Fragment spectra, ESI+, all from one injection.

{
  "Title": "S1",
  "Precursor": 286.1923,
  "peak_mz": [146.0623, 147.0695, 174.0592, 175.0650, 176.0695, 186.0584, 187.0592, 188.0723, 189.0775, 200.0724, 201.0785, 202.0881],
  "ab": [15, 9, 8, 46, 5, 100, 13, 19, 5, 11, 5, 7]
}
Likely calcium adduct ion: CaC17H28N+. Confidence 0.81. RT 5.0 min.

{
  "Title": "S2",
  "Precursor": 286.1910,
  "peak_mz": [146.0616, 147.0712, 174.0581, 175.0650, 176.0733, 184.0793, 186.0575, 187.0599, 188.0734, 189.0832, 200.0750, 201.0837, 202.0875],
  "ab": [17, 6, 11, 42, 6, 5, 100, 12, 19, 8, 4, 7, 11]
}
Likely calcium adduct ion: CaC17H28N+. Confidence 0.81. RT 5.1 min.

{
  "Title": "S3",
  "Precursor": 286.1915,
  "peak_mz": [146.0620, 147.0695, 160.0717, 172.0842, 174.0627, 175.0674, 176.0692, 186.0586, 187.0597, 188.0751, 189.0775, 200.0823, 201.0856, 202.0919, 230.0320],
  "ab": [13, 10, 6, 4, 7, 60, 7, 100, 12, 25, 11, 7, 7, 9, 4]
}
Likely calcium adduct ion: CaC17H28N+. Confidence 0.81. RT 5.1 min.

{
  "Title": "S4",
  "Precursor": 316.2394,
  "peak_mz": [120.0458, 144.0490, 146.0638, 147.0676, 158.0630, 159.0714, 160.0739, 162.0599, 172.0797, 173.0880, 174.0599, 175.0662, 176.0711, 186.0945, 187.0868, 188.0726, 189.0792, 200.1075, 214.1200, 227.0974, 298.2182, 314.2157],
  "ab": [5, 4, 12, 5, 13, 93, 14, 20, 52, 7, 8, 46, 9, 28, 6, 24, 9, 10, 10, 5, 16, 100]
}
Likely magnesium adduct ion: MgC16H33N2ONa+. Confidence 0.55. RT 5.1 min.

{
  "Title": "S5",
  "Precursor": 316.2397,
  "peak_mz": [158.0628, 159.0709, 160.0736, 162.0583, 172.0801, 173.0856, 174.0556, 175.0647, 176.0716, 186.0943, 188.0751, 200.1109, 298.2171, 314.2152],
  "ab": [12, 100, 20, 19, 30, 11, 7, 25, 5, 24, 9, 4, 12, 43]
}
Likely calcium adduct ion: CaC15H36N2O2+. This scan alone may not settle the call. Confidence 0.57. RT 5.2 min.

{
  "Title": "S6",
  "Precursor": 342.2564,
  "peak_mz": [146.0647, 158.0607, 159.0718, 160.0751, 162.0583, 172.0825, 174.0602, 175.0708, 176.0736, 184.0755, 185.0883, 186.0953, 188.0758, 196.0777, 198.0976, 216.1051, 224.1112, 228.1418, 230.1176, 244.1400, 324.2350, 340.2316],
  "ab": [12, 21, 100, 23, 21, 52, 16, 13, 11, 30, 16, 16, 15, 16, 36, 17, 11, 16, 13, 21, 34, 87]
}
Likely calcium adduct ion: CaC17H38N2O2+. Confidence 0.64. RT 5.2 min.

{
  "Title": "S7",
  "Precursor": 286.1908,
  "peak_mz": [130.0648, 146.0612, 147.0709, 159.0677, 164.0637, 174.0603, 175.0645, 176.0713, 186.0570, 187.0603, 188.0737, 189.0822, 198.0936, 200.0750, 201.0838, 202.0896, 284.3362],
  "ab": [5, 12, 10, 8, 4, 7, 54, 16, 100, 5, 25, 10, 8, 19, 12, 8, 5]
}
Likely calcium adduct ion: CaC17H28N+. Confidence 0.81. RT 5.4 min.

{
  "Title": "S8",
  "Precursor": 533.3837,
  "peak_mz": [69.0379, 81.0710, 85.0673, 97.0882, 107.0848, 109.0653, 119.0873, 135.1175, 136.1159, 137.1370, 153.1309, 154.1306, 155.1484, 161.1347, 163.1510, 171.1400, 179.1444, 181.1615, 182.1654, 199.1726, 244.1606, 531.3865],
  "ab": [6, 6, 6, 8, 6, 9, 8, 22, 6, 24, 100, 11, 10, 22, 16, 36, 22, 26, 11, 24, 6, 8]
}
Best ion formula, uncertain: C32H53O6+. Much of the strong signal is not assigned to this ion. RT 5.5 min.

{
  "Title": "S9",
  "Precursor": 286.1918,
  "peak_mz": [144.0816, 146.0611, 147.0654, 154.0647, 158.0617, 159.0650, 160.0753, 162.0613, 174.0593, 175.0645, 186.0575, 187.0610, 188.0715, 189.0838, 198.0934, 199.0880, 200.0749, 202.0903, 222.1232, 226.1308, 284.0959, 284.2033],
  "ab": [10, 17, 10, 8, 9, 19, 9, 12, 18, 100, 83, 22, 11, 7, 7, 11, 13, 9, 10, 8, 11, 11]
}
Likely calcium adduct ion: CaC13H30N2O2+. Confidence 0.54. RT 6.1 min.

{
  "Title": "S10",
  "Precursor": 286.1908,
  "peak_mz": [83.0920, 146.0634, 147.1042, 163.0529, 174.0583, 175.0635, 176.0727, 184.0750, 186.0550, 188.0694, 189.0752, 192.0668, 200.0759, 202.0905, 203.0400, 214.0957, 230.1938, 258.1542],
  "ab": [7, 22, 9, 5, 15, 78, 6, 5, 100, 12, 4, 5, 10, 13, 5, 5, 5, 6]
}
Likely calcium adduct ion: CaC17H28N+. Confidence 0.81. RT 6.6 min.

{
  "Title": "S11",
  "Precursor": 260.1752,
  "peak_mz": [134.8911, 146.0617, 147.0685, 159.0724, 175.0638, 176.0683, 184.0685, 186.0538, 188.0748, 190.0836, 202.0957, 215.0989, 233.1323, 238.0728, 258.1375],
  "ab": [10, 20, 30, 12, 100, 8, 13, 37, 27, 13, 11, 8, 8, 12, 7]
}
Likely calcium adduct ion: CaC11H28N2O2+. Confidence 0.64. RT 7.4 min.

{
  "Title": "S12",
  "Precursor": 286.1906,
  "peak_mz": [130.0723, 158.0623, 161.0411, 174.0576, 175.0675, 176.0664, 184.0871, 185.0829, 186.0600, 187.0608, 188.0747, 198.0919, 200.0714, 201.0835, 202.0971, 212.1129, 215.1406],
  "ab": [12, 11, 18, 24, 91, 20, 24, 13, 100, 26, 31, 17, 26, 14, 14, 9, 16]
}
Likely calcium adduct ion: CaC17H28N+. Confidence 0.81. RT 7.5 min.

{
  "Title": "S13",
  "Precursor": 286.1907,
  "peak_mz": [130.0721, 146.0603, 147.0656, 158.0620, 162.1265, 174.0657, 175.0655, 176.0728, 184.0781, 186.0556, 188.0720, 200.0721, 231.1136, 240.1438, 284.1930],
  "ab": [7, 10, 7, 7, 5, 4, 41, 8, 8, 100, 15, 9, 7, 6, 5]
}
Likely calcium adduct ion: CaC17H28N+. Confidence 0.81. RT 7.7 min.

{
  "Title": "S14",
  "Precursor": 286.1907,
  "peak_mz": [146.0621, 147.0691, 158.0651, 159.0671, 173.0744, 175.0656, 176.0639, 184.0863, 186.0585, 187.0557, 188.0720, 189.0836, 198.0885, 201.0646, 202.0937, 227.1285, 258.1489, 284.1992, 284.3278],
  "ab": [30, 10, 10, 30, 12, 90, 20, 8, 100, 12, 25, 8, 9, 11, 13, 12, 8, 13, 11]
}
Likely calcium adduct ion: CaC15H29NNa+. Confidence 0.79. RT 8.4 min.

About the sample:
Species: Pseudomonas aeruginosa
MS platform: microTOF LC
Run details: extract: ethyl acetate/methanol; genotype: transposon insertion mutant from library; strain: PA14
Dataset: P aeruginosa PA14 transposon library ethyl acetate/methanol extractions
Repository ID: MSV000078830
